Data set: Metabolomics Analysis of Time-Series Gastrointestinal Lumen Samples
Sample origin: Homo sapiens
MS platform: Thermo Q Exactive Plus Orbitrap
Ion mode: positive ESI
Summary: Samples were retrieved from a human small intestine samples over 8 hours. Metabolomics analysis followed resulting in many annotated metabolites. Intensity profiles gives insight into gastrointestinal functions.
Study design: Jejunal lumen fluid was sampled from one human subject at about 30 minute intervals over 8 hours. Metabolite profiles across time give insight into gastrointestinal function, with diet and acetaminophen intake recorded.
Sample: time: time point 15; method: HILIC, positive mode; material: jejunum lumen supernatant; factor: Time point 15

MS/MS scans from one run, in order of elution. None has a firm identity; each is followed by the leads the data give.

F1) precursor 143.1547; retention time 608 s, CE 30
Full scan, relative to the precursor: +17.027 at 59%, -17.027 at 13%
msms = {53.0388: (33, "C4H5+ (C4H14N2 lost)"), 95.0491: 40, 95.0852: 22, 100.1123: (100, "C6H14N+ (C2H5N lost)"), 105.0451: 32}
Annotation: Likely formula C8H18N2 ([M+H]+, ion C8H19N2+). Confidence 0.72.

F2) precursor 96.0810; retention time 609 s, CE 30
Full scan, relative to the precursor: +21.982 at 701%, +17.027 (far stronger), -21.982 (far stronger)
msms = {73.0308: 3, 79.0545: (9, "C6H7+ (NH3 lost)"), 81.0576: 18, 96.0810: (100, "C6H10N+ (precursor)")}
Annotation: Likely formula C6H9N ([M+H]+, ion C6H10N+). Confidence 0.75.
Chance of each structure for C6H9N [M+H]+: 2,5-Dimethyl-1H-pyrrole, Cc1ccc(C)[nH]1, p=37%; not listed, p=63%

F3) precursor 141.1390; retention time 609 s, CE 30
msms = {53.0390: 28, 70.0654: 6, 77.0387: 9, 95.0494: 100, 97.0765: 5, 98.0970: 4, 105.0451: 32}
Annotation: Likely formula C8H16N2 ([M+H]+, ion C8H17N2+). Much of the strong signal is not assigned to this ion. The spectrum may be mixed.

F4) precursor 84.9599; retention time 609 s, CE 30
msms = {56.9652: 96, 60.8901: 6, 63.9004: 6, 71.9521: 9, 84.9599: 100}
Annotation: Reads as inorganic or metal-containing ion. This scan alone may not settle the call. Confidence 0.78.

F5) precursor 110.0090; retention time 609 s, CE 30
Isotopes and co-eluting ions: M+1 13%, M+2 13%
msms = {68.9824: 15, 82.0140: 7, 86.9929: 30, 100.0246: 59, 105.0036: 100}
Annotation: Probably not a sample metabolite as such: magnesium adduct ion, MgC3H4NO2+. Confidence 0.96.

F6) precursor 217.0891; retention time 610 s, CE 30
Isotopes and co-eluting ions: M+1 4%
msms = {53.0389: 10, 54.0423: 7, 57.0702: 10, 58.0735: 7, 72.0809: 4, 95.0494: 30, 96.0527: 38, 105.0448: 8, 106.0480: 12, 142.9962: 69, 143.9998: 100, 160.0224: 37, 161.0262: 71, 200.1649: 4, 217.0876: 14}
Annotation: Probably not a sample metabolite as such: magnesium adduct ion, MgC4H16N3O4Na+. Confidence 0.55.

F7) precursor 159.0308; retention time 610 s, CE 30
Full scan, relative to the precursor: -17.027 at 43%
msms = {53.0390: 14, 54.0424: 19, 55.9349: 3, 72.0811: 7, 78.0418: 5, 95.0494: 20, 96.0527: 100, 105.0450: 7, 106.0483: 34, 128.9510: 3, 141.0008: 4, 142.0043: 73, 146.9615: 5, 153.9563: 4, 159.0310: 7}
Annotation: Neutral losses: NH3 to 142.0043. Small ions: 95.0494 C6H7O+, 53.0390 C4H5+. Formula: undetermined. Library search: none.

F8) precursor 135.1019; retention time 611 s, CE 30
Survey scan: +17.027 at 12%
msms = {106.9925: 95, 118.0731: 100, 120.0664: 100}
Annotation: Likely formula C6H14O3 ([M+H]+, ion C6H15O3+).
